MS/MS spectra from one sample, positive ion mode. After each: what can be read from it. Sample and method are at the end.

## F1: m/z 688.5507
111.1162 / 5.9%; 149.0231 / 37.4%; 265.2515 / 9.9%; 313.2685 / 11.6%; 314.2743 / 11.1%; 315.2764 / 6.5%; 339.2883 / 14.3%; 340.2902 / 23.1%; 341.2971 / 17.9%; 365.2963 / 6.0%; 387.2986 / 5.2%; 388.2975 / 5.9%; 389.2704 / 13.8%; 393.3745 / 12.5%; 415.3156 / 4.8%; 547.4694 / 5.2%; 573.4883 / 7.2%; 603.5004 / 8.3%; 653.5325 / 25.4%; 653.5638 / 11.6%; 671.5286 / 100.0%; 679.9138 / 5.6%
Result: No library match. Formula: undetermined. Precursor loses NH3 to 671.5286. Small ions: 111.1162 C8H15+. tR 471 s.

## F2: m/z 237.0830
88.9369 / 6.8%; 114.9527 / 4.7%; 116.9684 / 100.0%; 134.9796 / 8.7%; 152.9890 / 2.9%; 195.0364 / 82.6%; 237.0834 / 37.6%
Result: Probably not a sample metabolite as such: calcium adduct ion, CaC8H21O3S+. tR 472 s.

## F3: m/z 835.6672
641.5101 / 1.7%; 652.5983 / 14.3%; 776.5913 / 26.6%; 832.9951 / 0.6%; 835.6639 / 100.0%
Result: Likely the lipid SM 42:2;O2 (C47H93N2O6P, [M+Na]+). tR 476 s.
Annotated peaks: m/z 835.6639 C47H93N2NaO6P+ (precursor) | m/z 776.5913 C44H84NNaO6P+

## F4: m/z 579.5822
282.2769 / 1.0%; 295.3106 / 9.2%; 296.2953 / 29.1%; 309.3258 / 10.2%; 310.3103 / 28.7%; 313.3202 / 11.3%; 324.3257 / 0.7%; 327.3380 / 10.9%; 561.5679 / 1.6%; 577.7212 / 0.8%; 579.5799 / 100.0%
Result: Likely N-[2-(heptadecanoylamino)ethyl]octadecanamide, CCCCCCCCCCCCCCCCCC(=O)NCCNC(=O)CCCCCCCCCCCCCCCC or a close isomer (C37H74N2O2, [M+H]+). Class: Fatty Acyls. tR 477 s.
Structure candidates for C37H74N2O2 [M+H]+, most likely first: 0.74 N-[2-(heptadecanoylamino)ethyl]octadecanamide, CCCCCCCCCCCCCCCCCC(=O)NCCNC(=O)CCCCCCCCCCCCCCCC | 0.26 something else
Annotated peaks: m/z 579.5799 C37H75N2O2+ (precursor) | m/z 327.3380 C20H43N2O+ | m/z 313.3202 C19H41N2O+ | m/z 310.3103 C20H40NO+ | m/z 309.3258 C20H41N2+ | m/z 296.2953 C19H38NO+ | m/z 295.3106 C19H39N2+

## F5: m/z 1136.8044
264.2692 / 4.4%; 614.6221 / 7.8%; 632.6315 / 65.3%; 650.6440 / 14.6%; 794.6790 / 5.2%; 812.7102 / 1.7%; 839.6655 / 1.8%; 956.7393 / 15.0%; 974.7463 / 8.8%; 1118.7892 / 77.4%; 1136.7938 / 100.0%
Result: C60H114NO18+; most likely C60H113NO18 as [M+H]+. No structure assigned. Class: Sphingolipids. tR 482 s.
Structure candidates for C60H113NO18 [M+H]+, most likely first: 0.23 CCCCCCCCCCCCCC=CC(O)C(COC1OC(COC2OC(CO)C(OC3OC(CO)C(O)C(O)C3O)C(O)C2O)C(O)C(O)C1O)NC(=O)CCCCCCCCCCCCCCCCCCCCCCC | 0.12 CCCCCCCCCCCCCC=CC(O)C(COC1OC(CO)C(O)C(OC2OC(CO)C(O)C(O)C2O)C1OC1OC(CO)C(O)C(O)C1O)NC(=O)CCCCCCCCCCCCCCCCCCCCCCC | 0.12 CCCCCCCCCCCCCC=CC(O)C(COC1OC(CO)C(OC2OC(CO)C(OC3OC(CO)C(O)C(O)C3O)C(O)C2O)C(O)C1O)NC(=O)CCCCCCCCCCCCCCCCCCCCCCC | 0.05 iGb3Cer d18:1/24:0, CCCCCCCCCCCCCC=CC(O)C(COC1OC(CO)C(OC2OC(CO)C(O)C(OC3OC(CO)C(O)C(O)C3O)C2O)C(O)C1O)NC(=O)CCCCCCCCCCCCCCCCCCCCCCC | 0.48 something else
Annotated peaks: m/z 1136.7938 C60H114NO18+ (precursor) | m/z 1118.7892 C60H112NO17+ | m/z 974.7463 C54H104NO13+ | m/z 956.7393 C54H102NO12+ | m/z 650.6440 C42H84NO3+ | m/z 632.6315 C42H82NO2+ | m/z 264.2692 C18H34N+

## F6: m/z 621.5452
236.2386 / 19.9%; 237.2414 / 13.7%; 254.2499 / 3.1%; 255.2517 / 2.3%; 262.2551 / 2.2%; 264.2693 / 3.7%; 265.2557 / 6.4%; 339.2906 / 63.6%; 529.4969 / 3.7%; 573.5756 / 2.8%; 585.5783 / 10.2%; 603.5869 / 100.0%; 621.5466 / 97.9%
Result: Ion formula probably C39H73O5+. tR 485 s.

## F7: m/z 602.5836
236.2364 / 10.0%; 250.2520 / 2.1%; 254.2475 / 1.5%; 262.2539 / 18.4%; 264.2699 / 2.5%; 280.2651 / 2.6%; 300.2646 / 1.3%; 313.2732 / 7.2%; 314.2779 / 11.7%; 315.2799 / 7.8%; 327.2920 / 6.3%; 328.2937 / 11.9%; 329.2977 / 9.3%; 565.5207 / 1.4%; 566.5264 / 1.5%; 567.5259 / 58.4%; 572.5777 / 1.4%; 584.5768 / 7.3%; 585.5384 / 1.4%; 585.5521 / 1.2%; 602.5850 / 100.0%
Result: Ion formula C40H76NO2+; adduct and structure open. tR 488 s.

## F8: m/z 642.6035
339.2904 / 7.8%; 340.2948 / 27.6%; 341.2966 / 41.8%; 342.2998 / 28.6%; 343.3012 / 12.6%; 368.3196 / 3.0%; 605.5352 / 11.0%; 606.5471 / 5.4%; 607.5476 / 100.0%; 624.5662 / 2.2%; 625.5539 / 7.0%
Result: Ion formula probably C39H80NO5+. tR 488 s.

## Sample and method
Sample origin: Homo sapiens
Sample: material: cultured liver cells; strain: HepG2; method: positive mode QTOF
Project: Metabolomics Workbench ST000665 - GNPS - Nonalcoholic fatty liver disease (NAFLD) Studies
Tags: Metabolomics Workbench, ST000665, MS analysis
Accession: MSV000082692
